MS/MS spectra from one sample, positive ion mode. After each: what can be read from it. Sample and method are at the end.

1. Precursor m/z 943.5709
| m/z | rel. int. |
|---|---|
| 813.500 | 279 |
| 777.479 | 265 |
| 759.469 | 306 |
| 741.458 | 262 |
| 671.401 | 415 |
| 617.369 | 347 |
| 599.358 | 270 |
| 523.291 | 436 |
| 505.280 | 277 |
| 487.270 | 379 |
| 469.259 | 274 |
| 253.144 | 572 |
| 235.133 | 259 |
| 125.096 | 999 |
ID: Ion formula probably C49H83O17+. Confidence 0.65. Retention time: 21.9 min.
Assigned peaks: 125.096 C8H13O+; 235.133 C14H19O3+; 253.144 C14H21O4+; 469.259 C28H37O6+; 487.270 C28H39O7+; 505.280 C28H41O8+; 523.291 C28H43O9+; 617.369 C35H53O9+; 671.401 C35H59O12+; 759.469 C36H71O16+ (loss of C13H12O); 813.500 C43H73O14+ (loss of C6H10O3)

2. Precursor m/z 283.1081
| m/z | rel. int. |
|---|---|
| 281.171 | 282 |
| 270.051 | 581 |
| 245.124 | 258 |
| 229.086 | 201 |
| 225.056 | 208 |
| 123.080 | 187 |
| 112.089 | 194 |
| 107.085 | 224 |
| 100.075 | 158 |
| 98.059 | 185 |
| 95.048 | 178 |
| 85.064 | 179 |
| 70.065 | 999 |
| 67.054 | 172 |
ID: Small ions: 107.085 C8H11+, 70.065 C4H8N+, 67.054 C5H7+. Retention time: 22.6 min.

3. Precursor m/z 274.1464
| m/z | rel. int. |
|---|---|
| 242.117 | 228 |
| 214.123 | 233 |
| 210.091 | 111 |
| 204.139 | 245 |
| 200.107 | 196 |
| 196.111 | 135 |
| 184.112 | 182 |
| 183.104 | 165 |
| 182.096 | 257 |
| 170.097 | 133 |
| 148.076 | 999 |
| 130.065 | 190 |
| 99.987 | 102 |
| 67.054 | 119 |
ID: Likely formula C16H19NO3 ([M+H]+, ion C16H20NO3+). Confidence 0.84. Retention time: 22.4 min.
Assigned peaks: 67.054 C5H7+; 130.065 C9H8N+ (loss of C7H12O3); 148.076 C9H10NO+ (loss of C7H10O2); 170.097 C12H12N+ (loss of C4H8O3); 182.096 C13H12N+ (loss of C3H8O3); 183.104 C13H13N+•; 184.112 C13H14N+ (loss of C3H6O3); 196.111 C14H14N+ (loss of C2H6O3); 200.107 C13H14NO+ (loss of C3H6O2); 204.139 C13H18NO+ (loss of C3H2O2); 210.091 C14H12NO+ (loss of C2H8O2); 214.123 C14H16NO+ (loss of C2H4O2); 242.117 C15H16NO2+ (loss of CH4O)

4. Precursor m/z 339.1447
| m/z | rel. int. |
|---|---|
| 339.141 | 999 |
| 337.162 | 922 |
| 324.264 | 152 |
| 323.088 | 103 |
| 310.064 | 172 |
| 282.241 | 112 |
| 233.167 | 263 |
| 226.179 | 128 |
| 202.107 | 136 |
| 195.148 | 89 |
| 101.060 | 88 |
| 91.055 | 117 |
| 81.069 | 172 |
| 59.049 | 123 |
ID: Small ions: 101.060 C5H9O2+, 91.055 C7H7+, 81.069 C6H9+, 59.049 C3H7O+. Retention time: 22.9 min.

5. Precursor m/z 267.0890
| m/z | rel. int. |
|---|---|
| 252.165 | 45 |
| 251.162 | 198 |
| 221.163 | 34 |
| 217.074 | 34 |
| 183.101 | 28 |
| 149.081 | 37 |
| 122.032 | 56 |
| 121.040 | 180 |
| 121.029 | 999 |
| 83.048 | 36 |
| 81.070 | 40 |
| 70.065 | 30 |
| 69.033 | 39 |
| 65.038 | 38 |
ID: Ion formula probably C13H15O6+. Confidence 0.60. Retention time: 22.5 min.
Assigned peaks: 81.070 C6H9+ (loss of C7H6O6); 121.029 C7H5O2+ (loss of C6H10O4)

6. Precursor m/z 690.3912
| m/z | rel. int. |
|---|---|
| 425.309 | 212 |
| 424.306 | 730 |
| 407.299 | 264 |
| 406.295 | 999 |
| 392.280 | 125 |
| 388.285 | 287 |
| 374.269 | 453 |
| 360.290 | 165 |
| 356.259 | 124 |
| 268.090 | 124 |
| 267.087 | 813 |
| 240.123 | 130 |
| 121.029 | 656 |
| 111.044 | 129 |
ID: Likely formula C37H55NO11 ([M+H]+, ion C37H56NO11+). Confidence 0.87. Retention time: 22.3 min.
Assigned peaks: 111.044 C6H7O2+; 121.029 C7H5O2+; 240.123 C12H18NO4+; 267.087 C13H15O6+; 356.259 C23H34NO2+; 360.290 C23H38NO2+; 374.269 C23H36NO3+; 388.285 C24H38NO3+; 392.280 C23H38NO4+; 406.295 C24H40NO4+; 424.306 C24H42NO5+

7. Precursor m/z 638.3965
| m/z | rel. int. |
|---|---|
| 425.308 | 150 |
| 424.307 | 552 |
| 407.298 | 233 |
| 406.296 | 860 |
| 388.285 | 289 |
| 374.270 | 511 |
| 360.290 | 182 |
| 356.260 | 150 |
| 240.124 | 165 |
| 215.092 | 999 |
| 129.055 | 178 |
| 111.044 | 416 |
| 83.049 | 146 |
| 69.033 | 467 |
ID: Ranked ion formulas (unconfirmed): C34H56NO10+, score 0.24. Retention time: 23.2 min.

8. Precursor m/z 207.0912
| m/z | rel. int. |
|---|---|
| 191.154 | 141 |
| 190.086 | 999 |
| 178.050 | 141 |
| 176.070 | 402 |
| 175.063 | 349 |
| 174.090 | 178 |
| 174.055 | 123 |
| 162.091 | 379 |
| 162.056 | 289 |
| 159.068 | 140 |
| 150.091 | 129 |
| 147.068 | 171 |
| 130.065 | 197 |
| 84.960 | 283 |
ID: Likely calcium adduct ion: CaC8H18NONa+. Confidence 0.70. Retention time: 22.7 min.

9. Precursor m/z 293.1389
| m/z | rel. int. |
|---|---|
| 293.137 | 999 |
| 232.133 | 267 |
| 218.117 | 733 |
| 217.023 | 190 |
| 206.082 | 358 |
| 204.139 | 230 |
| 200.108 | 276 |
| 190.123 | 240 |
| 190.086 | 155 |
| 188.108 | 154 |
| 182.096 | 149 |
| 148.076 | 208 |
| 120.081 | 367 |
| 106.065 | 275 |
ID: Likely calcium adduct ion: CaC14H25N2S+. Confidence 0.54. Retention time: 22.6 min.

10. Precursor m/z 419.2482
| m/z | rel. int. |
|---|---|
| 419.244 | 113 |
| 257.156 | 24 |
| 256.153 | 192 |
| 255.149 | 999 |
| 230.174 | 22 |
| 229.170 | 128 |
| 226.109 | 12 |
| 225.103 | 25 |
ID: Likely formula C25H30N4O2 ([M+H]+, ion C25H31N4O2+). Confidence 0.73. Retention time: 22.6 min.
Assigned peaks: 229.170 C15H21N2+ (loss of C10H10N2O2); 255.149 C16H19N2O+ (loss of C9H12N2O); 419.244 precursor

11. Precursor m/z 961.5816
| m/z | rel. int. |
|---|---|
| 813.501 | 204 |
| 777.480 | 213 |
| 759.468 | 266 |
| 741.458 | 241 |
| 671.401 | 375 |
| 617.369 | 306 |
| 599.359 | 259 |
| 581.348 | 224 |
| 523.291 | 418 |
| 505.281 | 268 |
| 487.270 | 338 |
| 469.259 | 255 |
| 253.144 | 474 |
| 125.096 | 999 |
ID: Ion formula probably C49H85O18+. Confidence 0.58. Retention time: 21.9 min.
Assigned peaks: 125.096 C8H13O+; 253.144 C14H21O4+; 469.259 C28H37O6+; 487.270 C28H39O7+; 505.281 C28H41O8+; 671.401 C35H59O12+; 741.458 C36H69O15+; 777.480 C36H73O17+ (loss of C13H12O); 813.501 C43H73O14+ (loss of C6H12O4)

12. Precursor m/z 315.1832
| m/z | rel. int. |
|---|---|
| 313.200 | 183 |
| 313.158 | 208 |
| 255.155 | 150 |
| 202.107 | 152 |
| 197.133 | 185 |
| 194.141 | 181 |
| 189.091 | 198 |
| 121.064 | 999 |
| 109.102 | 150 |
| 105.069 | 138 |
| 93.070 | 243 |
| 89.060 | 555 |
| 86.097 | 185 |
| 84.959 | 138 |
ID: Small ions: 109.102 C8H13+, 105.069 C8H9+, 93.070 C7H9+, 89.060 C4H9O2+, 86.097 C5H12N+. Retention time: 23.0 min.

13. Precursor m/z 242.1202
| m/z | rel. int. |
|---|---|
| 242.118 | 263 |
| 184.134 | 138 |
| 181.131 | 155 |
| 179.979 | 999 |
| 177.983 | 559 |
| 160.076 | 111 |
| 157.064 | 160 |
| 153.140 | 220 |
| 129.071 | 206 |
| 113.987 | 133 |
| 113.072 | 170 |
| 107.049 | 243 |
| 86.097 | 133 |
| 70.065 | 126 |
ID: Ion formula probably C15H16NO2+. This ion alone may not settle the call. Some main peaks are unassigned, so the spectrum may be mixed. Retention time: 22.5 min.

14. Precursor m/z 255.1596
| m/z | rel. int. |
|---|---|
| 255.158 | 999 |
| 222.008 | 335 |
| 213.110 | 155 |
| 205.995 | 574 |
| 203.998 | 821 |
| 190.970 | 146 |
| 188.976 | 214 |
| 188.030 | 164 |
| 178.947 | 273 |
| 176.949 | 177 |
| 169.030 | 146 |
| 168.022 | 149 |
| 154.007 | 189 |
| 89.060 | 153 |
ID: Neutral losses: C3H6 to 213.110. Small ions: 89.060 C4H9O2+. Retention time: 23.1 min.

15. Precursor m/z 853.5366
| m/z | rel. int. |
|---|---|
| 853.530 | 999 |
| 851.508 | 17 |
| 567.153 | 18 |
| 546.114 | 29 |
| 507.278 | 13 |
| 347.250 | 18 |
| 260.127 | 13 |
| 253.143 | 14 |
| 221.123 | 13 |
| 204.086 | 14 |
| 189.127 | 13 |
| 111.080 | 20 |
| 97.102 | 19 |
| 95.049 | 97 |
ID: Small ions: 97.102 C7H13+. Retention time: 23.1 min.

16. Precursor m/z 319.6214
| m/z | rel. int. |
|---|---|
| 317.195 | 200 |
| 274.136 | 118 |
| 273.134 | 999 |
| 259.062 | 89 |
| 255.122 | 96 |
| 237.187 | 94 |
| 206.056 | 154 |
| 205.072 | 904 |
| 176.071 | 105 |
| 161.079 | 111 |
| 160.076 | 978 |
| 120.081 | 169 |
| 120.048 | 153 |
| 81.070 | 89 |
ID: Small ions: 81.070 C6H9+. Retention time: 21.7 min.

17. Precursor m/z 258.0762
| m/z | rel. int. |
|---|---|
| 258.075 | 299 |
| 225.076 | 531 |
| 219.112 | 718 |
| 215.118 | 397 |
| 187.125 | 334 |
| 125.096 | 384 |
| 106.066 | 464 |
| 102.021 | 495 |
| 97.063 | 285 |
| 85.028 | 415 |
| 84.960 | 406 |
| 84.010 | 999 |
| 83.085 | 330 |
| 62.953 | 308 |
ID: Small ions: 106.066 C7H8N+, 85.028 C4H5O2+. Retention time: 22.2 min.

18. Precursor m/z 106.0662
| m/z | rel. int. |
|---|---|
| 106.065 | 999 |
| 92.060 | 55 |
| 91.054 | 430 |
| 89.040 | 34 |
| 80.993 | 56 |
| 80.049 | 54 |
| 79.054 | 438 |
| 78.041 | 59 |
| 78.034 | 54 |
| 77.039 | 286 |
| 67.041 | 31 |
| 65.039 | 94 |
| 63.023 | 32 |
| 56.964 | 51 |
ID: Likely formula C7H7N ([M+H]+, ion C7H8N+). Confidence 0.88. Retention time: 21.7 min.
Assigned peaks: 63.023 C5H3+ (loss of C2H5N); 65.039 C5H5+ (loss of C2H3N); 77.039 C6H5+ (loss of CH3N); 78.034 C5H4N+ (loss of C2H4); 79.054 C6H7+ (loss of HCN); 80.049 C5H6N+ (loss of C2H2); 106.065 precursor

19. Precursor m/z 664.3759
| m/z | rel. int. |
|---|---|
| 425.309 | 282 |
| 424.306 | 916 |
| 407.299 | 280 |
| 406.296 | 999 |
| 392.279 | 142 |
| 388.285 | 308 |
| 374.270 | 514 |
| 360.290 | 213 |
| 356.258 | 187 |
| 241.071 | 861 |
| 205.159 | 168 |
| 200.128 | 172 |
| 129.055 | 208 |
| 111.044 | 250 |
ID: Likely formula C35H53NO11 ([M+H]+, ion C35H54NO11+). Likely class: Steroids and steroid derivatives. Confidence 0.84. Retention time: 22.8 min.
Assigned peaks: 111.044 C6H7O2+; 129.055 C6H9O3+; 200.128 C10H18NO3+; 205.159 C14H21O+; 241.071 C11H13O6+; 356.258 C23H34NO2+; 360.290 C23H38NO2+; 374.270 C23H36NO3+; 388.285 C24H38NO3+; 392.279 C23H38NO4+; 406.296 C24H40NO4+; 424.306 C24H42NO5+

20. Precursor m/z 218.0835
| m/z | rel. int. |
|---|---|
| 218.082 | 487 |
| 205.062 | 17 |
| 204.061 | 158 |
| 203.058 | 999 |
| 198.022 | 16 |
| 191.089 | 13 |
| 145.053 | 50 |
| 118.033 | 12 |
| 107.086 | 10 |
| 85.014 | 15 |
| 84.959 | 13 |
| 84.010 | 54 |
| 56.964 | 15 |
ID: Ranked ion formulas (unconfirmed): C12H12NO3+, score 0.86. If right, neutral C12H11NO3, [M+H]+. Retention time: 23.0 min.

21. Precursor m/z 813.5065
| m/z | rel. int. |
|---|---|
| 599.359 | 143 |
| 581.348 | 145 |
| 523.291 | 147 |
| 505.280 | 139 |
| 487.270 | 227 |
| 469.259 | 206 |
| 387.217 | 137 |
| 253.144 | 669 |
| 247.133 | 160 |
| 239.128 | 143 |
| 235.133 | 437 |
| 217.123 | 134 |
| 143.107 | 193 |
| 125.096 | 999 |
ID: Likely formula C43H72O14 ([M+H]+, ion C43H73O14+). Confidence 0.78. Retention time: 21.9 min.
Assigned peaks: 125.096 C8H13O+; 143.107 C8H15O2+; 217.123 C14H17O2+; 235.133 C14H19O3+; 239.128 C13H19O4+; 247.133 C15H19O3+; 253.144 C14H21O4+; 387.217 C23H31O5+; 505.280 C28H41O8+; 523.291 C28H43O9+

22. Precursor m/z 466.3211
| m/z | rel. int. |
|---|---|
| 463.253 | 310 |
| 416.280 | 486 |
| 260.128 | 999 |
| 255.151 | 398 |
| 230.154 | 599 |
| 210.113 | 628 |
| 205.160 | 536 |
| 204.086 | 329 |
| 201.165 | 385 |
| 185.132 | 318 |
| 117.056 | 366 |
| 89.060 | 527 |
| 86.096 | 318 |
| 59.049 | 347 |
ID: Ion formula probably C26H44NO6+. Confidence 0.60. Retention time: 22.9 min.
Assigned peaks: 59.049 C3H7O+; 86.096 C5H12N+; 117.056 C5H9O3+; 185.132 C14H17+; 201.165 C15H21+; 204.086 C8H14NO5+; 205.160 C14H21O+; 210.113 C11H16NO3+; 230.154 C15H20NO+; 416.280 C25H38NO4+ (loss of CH6O2)

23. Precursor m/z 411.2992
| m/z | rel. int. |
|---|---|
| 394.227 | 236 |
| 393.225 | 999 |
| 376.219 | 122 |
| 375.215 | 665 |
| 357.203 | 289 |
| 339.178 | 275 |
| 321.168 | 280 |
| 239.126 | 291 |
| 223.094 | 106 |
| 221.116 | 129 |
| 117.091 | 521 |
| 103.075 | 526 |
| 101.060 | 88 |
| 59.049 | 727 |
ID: Likely formula C20H42O8 ([M+H]+, ion C20H43O8+). Some main peaks are unassigned, so the spectrum may be mixed. Retention time: 21.9 min.

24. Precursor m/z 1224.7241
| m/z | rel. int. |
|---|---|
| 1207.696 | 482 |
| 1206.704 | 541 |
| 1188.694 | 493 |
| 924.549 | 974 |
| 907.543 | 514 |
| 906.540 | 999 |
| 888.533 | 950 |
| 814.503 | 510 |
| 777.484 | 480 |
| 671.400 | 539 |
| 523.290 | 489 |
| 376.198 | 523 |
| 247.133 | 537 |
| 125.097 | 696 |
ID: Neutral losses: H2O to 1206.704, 2 H2O to 1188.694. Small ions: 125.097 C8H13O+. Retention time: 23.2 min.

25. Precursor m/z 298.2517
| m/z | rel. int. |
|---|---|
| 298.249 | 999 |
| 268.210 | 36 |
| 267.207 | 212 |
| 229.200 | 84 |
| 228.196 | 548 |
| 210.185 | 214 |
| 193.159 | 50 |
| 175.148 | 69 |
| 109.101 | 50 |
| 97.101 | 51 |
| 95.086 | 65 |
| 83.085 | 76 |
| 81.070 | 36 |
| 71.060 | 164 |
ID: Neutral losses: CH5N to 267.207. Small ions: 109.101 C8H13+, 97.101 C7H13+, 95.086 C7H11+, 83.085 C6H11+, 81.070 C6H9+, 71.060 C3H7N2+. Ranked ion formulas (unconfirmed): C16H32N3O2+, score 0.19. Retention time: 22.2 min.

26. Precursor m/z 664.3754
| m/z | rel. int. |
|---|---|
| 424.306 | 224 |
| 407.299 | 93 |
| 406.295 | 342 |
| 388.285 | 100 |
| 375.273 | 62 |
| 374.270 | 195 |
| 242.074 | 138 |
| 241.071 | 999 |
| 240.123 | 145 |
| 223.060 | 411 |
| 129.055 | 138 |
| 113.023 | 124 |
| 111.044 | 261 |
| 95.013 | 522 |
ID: Likely formula C35H53NO11 ([M+H]+, ion C35H54NO11+). Likely class: Steroids and steroid derivatives. Confidence 0.85. Retention time: 22.2 min.
Assigned peaks: 95.013 C5H3O2+; 111.044 C6H7O2+; 113.023 C5H5O3+; 129.055 C6H9O3+; 223.060 C11H11O5+; 240.123 C12H18NO4+; 241.071 C11H13O6+; 374.270 C23H36NO3+; 388.285 C24H38NO3+; 406.295 C24H40NO4+; 424.306 C24H42NO5+

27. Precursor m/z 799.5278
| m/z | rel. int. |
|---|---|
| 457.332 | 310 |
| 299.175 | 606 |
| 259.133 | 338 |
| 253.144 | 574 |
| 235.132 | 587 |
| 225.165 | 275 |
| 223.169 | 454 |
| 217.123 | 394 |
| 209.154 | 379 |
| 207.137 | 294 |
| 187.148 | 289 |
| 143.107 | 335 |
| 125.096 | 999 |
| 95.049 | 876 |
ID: Not annotated. Retention time: 23.1 min.

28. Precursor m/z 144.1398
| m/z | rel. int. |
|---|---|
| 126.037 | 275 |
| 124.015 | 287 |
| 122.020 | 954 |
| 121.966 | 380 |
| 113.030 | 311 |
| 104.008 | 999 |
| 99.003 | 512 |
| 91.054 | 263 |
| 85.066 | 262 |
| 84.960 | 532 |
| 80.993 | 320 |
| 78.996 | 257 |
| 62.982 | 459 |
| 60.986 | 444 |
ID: Ion formula probably C8H18NO+. Some main peaks are unassigned, so the spectrum may be mixed. Retention time: 23.1 min.

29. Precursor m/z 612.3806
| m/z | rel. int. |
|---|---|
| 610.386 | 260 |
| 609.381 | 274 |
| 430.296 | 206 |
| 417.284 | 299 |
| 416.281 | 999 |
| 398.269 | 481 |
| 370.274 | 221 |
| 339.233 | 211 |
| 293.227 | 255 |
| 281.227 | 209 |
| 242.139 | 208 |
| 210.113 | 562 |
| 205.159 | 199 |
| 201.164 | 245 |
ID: Likely formula C32H53NO10 ([M+H]+, ion C32H54NO10+). Confidence 0.86. Retention time: 22.9 min.
Assigned peaks: 201.164 C15H21+; 205.159 C14H21O+; 210.113 C11H16NO3+; 242.139 C12H20NO4+; 281.227 C21H29+; 293.227 C22H29+; 370.274 C24H36NO2+; 398.269 C22H38O6+•; 416.281 C25H38NO4+ (loss of C7H16O6); 430.296 C26H40NO4+ (loss of C6H14O6)

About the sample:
Sample origin: Nocardia
Instrument: maXis
Study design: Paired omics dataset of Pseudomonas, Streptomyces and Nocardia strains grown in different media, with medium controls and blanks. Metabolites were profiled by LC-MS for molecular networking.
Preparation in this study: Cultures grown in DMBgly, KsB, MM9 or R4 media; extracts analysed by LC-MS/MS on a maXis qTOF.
Strain: IFM0406
Medium: MM9
Data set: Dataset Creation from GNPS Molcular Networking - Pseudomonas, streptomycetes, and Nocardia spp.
